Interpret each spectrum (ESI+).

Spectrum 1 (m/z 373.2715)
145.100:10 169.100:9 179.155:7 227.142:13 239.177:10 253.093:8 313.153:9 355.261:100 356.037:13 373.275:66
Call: The ion is C24H37O3+. This scan alone may not settle the call. Eluted at 32 s.

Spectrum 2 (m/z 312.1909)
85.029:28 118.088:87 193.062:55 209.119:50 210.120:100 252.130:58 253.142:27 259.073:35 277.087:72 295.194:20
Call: Best ion formula, uncertain: C15H26N3O4+. This spectrum alone may not be enough to confirm it. Some main peaks are unassigned, so the spectrum may be mixed. Eluted at 31 s.

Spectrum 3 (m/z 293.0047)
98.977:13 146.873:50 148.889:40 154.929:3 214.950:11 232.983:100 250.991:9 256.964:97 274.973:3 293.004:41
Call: Reads as inorganic or metal-containing ion. Confidence 0.80. Eluted at 6 s.

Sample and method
Source given for the study: Homo sapiens/Rattus norvegicus
Study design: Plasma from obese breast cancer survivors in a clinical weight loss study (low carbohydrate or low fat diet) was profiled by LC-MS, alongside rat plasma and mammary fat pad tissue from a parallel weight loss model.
Method: QTOF positive mode
Title: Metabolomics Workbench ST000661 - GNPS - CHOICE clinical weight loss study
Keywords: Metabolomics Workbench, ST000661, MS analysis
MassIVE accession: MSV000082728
